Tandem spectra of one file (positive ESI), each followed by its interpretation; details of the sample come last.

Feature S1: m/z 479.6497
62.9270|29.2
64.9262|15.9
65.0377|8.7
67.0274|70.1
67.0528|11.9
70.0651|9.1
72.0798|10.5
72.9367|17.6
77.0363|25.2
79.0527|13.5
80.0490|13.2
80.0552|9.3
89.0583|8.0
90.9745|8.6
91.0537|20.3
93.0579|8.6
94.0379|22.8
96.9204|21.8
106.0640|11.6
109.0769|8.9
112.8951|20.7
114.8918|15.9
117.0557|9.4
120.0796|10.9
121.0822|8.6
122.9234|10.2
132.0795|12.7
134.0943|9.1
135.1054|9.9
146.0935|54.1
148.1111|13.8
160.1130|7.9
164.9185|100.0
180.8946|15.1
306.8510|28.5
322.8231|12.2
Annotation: Low-mass fragments fit 70.0651 C4H8N+. No formula scored well. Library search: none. Retention 1.2 min.

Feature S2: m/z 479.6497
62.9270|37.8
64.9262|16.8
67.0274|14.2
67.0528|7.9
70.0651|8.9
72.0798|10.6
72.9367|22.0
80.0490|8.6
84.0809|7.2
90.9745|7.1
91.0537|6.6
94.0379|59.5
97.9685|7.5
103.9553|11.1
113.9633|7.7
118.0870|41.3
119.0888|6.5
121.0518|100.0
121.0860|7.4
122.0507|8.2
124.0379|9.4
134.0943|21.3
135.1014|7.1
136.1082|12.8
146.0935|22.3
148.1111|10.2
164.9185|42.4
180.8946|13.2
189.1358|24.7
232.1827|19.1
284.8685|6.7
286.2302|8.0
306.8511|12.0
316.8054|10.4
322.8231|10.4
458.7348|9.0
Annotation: Low-mass fragments fit 135.1014 C6H15O3+, 121.0860 C5H13O3+, 84.0809 C5H10N+, 70.0651 C4H8N+. No formula scored well. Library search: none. Retention 1.2 min.

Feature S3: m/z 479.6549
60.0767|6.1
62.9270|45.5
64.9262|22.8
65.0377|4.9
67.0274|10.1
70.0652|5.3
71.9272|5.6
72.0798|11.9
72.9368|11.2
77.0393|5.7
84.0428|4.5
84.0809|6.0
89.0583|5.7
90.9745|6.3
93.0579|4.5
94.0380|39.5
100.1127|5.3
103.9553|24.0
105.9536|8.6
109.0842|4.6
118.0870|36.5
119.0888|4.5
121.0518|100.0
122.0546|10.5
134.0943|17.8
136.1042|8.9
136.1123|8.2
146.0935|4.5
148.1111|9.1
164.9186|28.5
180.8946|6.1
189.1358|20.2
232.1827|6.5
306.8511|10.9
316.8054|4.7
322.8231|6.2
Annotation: Low-mass fragments fit 136.1123 C9H14N+, 84.0809 C5H10N+, 70.0652 C4H8N+. No formula scored well. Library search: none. Retention 1.2 min.

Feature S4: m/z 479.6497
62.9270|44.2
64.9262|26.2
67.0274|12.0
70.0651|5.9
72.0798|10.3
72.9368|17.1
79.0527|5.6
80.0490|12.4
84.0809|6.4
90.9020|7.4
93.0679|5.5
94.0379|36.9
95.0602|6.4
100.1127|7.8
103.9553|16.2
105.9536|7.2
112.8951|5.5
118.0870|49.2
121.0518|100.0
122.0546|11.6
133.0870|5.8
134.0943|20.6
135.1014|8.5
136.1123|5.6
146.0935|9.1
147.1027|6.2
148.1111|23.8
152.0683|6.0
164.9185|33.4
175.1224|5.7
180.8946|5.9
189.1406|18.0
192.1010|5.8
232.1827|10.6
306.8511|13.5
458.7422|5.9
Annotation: Low-mass fragments fit 136.1123 C9H14N+, 135.1014 C6H15O3+, 95.0602 C5H7N2+, 84.0809 C5H10N+, 70.0651 C4H8N+. No formula scored well. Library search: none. Retention 1.2 min.

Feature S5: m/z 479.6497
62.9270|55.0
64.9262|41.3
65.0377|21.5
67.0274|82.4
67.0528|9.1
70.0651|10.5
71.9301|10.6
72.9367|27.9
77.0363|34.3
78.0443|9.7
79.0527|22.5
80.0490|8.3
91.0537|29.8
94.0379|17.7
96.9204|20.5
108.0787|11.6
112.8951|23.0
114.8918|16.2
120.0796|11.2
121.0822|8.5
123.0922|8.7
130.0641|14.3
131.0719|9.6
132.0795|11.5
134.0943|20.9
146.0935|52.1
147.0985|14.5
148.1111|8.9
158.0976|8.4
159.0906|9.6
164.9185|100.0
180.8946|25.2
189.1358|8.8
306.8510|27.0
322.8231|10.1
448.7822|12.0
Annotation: Low-mass fragments fit 123.0922 C7H11N2+, 70.0651 C4H8N+. No formula scored well. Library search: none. Retention 1.2 min.

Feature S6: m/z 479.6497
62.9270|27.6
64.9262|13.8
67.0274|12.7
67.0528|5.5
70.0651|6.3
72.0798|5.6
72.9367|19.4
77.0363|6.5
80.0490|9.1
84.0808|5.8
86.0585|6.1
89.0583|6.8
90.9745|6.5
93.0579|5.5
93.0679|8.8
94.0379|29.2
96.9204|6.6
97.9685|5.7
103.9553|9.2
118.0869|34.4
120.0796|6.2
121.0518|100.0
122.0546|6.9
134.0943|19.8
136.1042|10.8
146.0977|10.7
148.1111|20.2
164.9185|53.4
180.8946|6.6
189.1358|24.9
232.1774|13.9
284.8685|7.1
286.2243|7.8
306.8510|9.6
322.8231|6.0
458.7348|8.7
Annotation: Low-mass fragments fit 84.0808 C5H10N+, 70.0651 C4H8N+. No formula scored well. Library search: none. Retention 1.2 min.

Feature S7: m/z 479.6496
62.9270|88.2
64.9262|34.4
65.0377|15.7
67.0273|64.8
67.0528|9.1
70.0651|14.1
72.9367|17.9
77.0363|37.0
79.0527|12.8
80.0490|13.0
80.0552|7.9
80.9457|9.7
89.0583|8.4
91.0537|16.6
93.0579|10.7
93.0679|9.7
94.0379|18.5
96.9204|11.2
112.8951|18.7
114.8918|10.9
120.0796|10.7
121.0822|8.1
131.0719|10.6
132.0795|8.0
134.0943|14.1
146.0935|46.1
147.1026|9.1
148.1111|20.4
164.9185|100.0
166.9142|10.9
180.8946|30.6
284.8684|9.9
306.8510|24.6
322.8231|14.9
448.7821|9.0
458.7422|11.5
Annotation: Low-mass fragments fit 70.0651 C4H8N+. No formula scored well. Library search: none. Retention 1.2 min.

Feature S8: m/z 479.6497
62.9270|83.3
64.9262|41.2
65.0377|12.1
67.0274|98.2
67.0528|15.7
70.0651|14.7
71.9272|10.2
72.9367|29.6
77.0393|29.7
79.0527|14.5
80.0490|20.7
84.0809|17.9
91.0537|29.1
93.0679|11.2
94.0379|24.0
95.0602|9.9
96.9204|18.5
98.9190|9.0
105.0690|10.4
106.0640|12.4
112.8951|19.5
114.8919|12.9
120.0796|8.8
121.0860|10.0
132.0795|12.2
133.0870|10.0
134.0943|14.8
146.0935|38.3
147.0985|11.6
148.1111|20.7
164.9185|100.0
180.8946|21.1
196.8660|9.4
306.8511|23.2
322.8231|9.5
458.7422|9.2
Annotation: Low-mass fragments fit 121.0860 C5H13O3+, 95.0602 C5H7N2+, 84.0809 C5H10N+, 70.0651 C4H8N+. No formula scored well. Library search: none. Retention 1.2 min.

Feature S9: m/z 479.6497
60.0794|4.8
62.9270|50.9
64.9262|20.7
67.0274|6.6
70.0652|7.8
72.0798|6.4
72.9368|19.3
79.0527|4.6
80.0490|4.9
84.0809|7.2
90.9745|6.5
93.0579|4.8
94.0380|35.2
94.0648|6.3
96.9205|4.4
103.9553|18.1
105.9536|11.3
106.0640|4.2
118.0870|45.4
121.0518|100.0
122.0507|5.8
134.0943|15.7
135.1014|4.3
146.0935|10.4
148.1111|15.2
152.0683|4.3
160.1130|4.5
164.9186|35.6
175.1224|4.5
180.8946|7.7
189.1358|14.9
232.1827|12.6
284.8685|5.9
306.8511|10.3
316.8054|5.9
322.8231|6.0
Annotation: Low-mass fragments fit 94.0648 C6H8N+, 84.0809 C5H10N+, 70.0652 C4H8N+. No formula scored well. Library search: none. Retention 1.2 min.

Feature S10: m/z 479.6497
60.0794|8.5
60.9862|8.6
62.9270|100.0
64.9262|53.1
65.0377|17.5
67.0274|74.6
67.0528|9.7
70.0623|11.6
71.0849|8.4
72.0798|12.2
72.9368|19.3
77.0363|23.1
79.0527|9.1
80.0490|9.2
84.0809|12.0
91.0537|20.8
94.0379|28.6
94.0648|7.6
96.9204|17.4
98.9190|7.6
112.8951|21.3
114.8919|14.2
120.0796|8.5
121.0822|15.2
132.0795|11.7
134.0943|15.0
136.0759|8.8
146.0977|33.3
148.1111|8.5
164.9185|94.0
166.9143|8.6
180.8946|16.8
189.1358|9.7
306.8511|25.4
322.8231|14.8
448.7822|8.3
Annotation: Low-mass fragments fit 136.0759 C8H10NO+, 94.0648 C6H8N+, 84.0809 C5H10N+. No formula scored well. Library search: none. Retention 1.2 min.

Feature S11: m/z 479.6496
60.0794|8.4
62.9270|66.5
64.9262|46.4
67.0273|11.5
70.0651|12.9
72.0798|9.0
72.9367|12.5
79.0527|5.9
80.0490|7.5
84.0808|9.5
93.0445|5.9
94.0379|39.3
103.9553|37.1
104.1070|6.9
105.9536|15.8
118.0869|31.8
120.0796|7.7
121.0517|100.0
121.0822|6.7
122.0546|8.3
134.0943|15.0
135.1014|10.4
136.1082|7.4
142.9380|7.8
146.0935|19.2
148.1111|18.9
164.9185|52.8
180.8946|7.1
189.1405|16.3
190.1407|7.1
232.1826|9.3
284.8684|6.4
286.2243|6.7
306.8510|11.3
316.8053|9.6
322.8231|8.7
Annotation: Low-mass fragments fit 135.1014 C6H15O3+, 104.1070 C5H14NO+, 93.0445 C5H5N2+, 84.0808 C5H10N+, 70.0651 C4H8N+. No formula scored well. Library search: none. Retention 1.1 min.

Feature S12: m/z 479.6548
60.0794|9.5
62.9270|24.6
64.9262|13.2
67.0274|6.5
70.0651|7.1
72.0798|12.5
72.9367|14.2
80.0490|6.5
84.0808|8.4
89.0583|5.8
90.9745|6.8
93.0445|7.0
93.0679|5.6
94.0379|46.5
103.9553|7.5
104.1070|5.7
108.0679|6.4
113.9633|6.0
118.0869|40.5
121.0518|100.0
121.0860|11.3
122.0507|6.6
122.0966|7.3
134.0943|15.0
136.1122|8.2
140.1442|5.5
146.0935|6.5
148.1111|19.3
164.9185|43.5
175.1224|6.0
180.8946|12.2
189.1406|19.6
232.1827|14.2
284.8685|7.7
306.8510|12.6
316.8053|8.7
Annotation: Low-mass fragments fit 136.1122 C9H14N+, 122.0966 C8H12N+, 121.0860 C5H13O3+, 104.1070 C5H14NO+, 93.0445 C5H5N2+, 84.0808 C5H10N+, 70.0651 C4H8N+. No formula scored well. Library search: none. Retention 1.2 min.

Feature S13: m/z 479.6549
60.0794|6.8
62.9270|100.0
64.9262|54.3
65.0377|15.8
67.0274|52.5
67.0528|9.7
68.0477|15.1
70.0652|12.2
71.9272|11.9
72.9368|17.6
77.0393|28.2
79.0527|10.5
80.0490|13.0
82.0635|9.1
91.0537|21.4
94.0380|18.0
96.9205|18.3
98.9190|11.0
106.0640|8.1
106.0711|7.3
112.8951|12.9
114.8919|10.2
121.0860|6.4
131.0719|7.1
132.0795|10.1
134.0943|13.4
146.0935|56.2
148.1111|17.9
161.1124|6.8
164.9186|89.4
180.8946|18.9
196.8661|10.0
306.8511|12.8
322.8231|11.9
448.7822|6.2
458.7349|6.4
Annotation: Low-mass fragments fit 121.0860 C5H13O3+, 70.0652 C4H8N+. No formula scored well. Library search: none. Retention 1.2 min.

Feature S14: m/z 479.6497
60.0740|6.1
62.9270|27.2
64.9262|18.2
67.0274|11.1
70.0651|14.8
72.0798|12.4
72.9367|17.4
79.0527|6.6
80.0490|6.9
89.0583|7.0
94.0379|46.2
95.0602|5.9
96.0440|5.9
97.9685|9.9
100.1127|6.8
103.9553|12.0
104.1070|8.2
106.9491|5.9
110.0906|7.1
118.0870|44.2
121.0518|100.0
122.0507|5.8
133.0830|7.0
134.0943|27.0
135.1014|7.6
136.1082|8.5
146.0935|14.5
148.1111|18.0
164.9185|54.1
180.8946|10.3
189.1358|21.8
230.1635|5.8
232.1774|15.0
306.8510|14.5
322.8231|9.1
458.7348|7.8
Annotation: Low-mass fragments fit 135.1014 C6H15O3+, 104.1070 C5H14NO+, 96.0440 C5H6NO+, 95.0602 C5H7N2+, 70.0651 C4H8N+. No formula scored well. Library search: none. Retention 1.2 min.

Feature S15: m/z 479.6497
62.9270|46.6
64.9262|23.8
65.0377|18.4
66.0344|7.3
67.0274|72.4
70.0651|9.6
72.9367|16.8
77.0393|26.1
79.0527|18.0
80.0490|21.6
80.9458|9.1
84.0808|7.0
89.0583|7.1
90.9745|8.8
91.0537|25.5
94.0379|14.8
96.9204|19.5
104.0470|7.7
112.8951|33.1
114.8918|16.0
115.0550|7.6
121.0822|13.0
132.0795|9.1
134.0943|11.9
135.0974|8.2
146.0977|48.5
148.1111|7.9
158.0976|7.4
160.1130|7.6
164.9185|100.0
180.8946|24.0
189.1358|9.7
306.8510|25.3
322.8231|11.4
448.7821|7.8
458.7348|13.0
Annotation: Low-mass fragments fit 84.0808 C5H10N+, 70.0651 C4H8N+. No formula scored well. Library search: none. Retention 1.2 min.

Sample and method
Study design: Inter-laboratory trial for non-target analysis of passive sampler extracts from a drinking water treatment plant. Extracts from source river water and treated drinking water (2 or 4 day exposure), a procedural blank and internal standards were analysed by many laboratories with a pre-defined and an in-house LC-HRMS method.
Run type: blank
Method: in-house method, reversed-phase LC-HRMS
Tags: Network
